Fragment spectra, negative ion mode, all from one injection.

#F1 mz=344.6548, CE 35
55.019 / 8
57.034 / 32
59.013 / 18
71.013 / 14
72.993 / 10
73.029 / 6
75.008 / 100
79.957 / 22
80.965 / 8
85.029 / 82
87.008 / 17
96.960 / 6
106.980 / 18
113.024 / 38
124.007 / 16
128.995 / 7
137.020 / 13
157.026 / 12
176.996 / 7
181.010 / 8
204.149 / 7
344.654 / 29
No confident formula. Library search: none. The spectrum may be mixed. tR 7.7 min.

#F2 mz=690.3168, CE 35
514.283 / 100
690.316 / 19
Losses from the precursor: C6H8O6 to 514.283. Tentative formulas, best first: C32H52NO13S- (88% of fragment height). The first would be C32H53NO13S as [M-H]-. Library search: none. tR 7.8 min.

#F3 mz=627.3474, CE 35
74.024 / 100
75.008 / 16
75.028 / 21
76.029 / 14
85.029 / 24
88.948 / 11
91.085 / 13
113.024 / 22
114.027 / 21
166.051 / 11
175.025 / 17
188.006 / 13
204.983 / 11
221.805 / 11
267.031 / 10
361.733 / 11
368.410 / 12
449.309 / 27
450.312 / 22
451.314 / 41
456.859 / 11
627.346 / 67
No confident formula. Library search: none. tR 7.8 min.

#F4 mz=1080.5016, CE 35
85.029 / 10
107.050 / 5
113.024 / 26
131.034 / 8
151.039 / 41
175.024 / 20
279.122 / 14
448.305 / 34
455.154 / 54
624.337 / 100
No confident formula. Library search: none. tR 7.8 min.

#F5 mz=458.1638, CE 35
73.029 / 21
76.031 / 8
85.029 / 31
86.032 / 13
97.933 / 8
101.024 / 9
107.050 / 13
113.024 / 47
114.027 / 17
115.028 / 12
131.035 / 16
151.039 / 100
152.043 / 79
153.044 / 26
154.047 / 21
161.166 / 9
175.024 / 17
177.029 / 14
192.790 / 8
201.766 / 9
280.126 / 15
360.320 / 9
No confident formula. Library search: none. tR 7.8 min.

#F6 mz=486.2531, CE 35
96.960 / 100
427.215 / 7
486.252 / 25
Ion formula probably C24H40NO7S-. Confidence 0.73. tR 7.8 min.
Peak formulas, by exact mass: 486.252 C24H40NO7S- (precursor) | 96.960 HO4S-

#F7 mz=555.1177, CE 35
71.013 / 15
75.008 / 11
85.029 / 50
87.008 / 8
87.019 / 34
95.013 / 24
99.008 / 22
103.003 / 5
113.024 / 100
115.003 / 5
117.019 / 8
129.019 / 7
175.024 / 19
No confident formula. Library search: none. tR 7.9 min.

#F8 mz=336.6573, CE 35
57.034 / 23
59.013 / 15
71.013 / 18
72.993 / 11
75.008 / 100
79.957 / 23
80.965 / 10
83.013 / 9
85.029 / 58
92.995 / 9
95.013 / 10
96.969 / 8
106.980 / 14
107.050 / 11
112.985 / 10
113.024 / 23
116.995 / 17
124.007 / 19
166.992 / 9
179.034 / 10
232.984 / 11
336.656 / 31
No confident formula. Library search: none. The spectrum may be mixed. tR 8.1 min.

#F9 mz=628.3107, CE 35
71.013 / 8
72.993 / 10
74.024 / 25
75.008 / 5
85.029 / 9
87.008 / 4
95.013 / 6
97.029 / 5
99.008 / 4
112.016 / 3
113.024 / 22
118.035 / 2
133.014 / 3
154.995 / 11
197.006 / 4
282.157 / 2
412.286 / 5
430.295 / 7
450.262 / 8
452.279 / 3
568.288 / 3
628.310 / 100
Likely formula C32H49NO10 ([M+Na-2H]-, ion C32H47NNaO10-). Class: Steroids and steroid derivatives. This ion alone may not settle the call. Confidence 0.88. tR 8.1 min.
Peak formulas, by exact mass: 628.310 C32H47NNaO10- (precursor) | 452.279 C28H38NO4- | 450.262 C28H36NO4- | 430.295 C26H40NO4- | 197.006 C6H6NaO6- | 154.995 C4H4NaO5- | 133.014 C4H5O5- | 113.024 C5H5O3- | 99.008 C4H3O3- | 97.029 C5H5O2- | 95.013 C5H3O2- | 87.008 C3H3O3- | 85.029 C4H5O2- | 75.008 C2H3O3- | 74.024 C2H4NO2- | 72.993 C2HO3- | 71.013 C3H3O2-

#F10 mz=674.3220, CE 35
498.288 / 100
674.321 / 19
Likely formula C32H53NO12S ([M-H]-, ion C32H52NO12S-). Confidence 0.72. tR 8.2 min.
Structure candidates for C32H53NO12S [M-H]-, most likely first: CC(CCC(=O)NCCS(=O)(=O)O)C1CCC2C3CCC4CC(OC5OC(C(=O)O)C(O)C(O)C5O)CCC4(C)C3CC(O)C12C 0.13 | CC(CCC(=O)NCCS(=O)(=O)O)C1CCC2C3CC(O)C4CC(OC5OC(C(=O)O)C(O)C(O)C5O)CCC4(C)C3CCC12C 0.06 | none of these 0.81
Peak formulas, by exact mass: 674.321 C32H52NO12S- (precursor) | 498.288 C22H44NO11-

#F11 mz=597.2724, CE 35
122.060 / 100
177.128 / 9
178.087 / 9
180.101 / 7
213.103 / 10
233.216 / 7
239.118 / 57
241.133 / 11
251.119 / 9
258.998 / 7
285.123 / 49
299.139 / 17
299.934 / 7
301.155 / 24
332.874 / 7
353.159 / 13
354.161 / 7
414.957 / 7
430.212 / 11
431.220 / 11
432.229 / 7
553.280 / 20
Ion formula probably C34H37N4O6-. Confidence 0.86. tR 8.2 min.
Peak formulas, by exact mass: 553.280 C33H37N4O4- | 431.220 C28H31O4- | 430.212 C26H28N3O3- | 353.159 C19H21N4O3- | 301.155 C17H21N2O3- | 299.139 C17H19N2O3- | 285.123 C16H17N2O3- | 251.119 C16H15N2O- | 241.133 C15H17N2O- | 239.118 C15H15N2O- | 213.103 C13H13N2O- | 178.087 C10H12NO2- | 177.128 C12H17O- | 122.060 C7H8NO-

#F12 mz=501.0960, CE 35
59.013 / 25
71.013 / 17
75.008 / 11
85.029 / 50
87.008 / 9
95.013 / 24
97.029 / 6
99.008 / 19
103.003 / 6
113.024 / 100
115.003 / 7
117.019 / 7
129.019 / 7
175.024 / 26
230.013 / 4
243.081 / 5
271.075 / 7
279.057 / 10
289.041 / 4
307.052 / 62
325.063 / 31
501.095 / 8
Losses from the precursor: C6H8O6 to 325.063. Tentative formulas, best first: C14H21N4O16- (94% of fragment height); C24H22O10P- (100% of fragment height); C25H22ClO9- (100% of fragment height). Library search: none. tR 8.2 min.

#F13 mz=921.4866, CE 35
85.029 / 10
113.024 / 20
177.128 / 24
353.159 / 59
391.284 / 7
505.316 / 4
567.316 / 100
No confident formula. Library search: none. tR 8.2 min.

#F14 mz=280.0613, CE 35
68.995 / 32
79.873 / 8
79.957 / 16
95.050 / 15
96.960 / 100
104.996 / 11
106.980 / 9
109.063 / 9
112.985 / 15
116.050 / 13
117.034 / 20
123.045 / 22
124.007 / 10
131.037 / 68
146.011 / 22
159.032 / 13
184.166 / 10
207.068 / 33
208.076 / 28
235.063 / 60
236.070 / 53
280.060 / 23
Ion formula probably C16H10NO4-. Confidence 0.61. tR 8.3 min.
Structure candidates for C16H11NO4 [M-H]-, most likely first: 4-oxo-6-phenoxy-1H-quinoline-3-carboxylic acid, O=C(O)c1c[nH]c2ccc(Oc3ccccc3)cc2c1=O 0.11 | none of these 0.89
Peak formulas, by exact mass: 280.060 C16H10NO4- (precursor) | 236.070 C15H10NO2- | 235.063 C15H9NO2-• | 208.076 C14H10NO- | 207.068 C14H9NO-• | 159.032 C9H5NO2-• | 131.037 C8H5NO-• | 117.034 C8H5O- | 116.050 C8H6N-

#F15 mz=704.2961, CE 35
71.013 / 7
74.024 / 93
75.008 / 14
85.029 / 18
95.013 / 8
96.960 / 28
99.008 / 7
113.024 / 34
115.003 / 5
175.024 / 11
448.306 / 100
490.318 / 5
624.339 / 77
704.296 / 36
Likely formula C32H51NO14S ([M-H]-, ion C32H50NO14S-). Confidence 0.99. tR 8.4 min.
Structure candidates for C32H51NO14S [M-H]-, most likely first: CC(CCC(=O)NCC(=O)O)C1CCC2C3C(O)CC4CC(OC5OC(C(=O)O)C(O)C(OS(=O)(=O)O)C5O)CCC4(C)C3CCC12C (in silico) 0.11 | none of these 0.89
Peak formulas, by exact mass: 704.296 C32H50NO14S- (precursor) | 175.024 C6H7O6- | 115.003 C4H3O4- | 113.024 C5H5O3- | 99.008 C4H3O3- | 96.960 HO4S- | 95.013 C5H3O2- | 85.029 C4H5O2- | 75.008 C2H3O3- | 74.024 C2H4NO2- | 71.013 C3H3O2-

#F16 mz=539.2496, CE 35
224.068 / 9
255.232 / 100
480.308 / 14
Likely formula C27H40O11 ([M-H]-, ion C27H39O11-). This scan alone may not settle the call. Confidence 0.87. tR 8.4 min.
Peak formulas, by exact mass: 255.232 C16H31O2-

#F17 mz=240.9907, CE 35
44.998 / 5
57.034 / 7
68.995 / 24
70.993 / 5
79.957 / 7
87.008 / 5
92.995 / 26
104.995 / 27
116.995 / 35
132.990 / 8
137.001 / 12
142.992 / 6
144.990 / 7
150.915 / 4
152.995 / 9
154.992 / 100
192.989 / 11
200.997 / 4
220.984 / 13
Losses from the precursor: HF to 220.984. No confident formula. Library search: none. tR 8.4 min.

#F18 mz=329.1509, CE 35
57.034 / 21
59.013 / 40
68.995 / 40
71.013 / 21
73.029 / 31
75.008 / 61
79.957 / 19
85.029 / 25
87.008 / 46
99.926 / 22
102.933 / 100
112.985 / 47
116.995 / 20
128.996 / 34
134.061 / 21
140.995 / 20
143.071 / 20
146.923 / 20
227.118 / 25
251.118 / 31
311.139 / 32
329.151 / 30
Losses from the precursor: H2O to 311.139. No confident formula. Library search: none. The spectrum may be mixed. tR 8.5 min.

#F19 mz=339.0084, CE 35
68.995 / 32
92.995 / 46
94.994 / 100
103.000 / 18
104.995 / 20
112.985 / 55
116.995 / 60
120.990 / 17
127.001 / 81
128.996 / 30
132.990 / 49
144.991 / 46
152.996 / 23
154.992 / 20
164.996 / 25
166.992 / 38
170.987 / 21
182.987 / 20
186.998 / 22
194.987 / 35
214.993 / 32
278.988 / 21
No confident formula. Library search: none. tR 8.5 min.

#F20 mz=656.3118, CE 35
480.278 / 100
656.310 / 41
Likely formula C32H51NO11S ([M-H]-, ion C32H50NO11S-). Class: Steroids and steroid derivatives. Confidence 0.86. tR 8.5 min.
Structure candidates for C32H51NO11S [M-H]-, most likely first: CC(CCC(=O)NCCS(=O)(=O)O)C1CCC2C3CC=C4CC(OC5OC(C(=O)O)C(O)C(O)C5O)CCC4(C)C3CCC12C (in silico) 0.20 | none of these 0.80

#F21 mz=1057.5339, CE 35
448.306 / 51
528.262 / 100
Composition C52H85N2O16S2-; not identified further. This ion alone may not settle the call. Some main peaks are unassigned, so the spectrum may be mixed. tR 8.5 min.

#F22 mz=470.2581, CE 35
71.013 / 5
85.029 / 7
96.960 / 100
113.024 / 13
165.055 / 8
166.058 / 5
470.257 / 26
Tentative formulas, best first: C24H40NO6S- (83% of fragment height). The first would be C24H41NO6S as [M-H]-. Assuming C24H40NO6S-: main product ions: 165.055 C9H9O3-, 113.024 C5H5O3-, 96.960 HO4S-, 85.029 C4H5O2-, 71.013 C3H3O2-. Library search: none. tR 8.6 min.

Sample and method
Organism or sample type: Homo sapiens
Acquired on: Thermo Orbitrap Fusion Lumos Tribrid
Material: bone marrow serum
Clinical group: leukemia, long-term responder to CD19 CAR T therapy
Treatment: CD19 CAR T cell therapy
Time: day 28 after CAR T infusion
Method: reversed-phase negative
Sample: outcome: Long-term responders
Title: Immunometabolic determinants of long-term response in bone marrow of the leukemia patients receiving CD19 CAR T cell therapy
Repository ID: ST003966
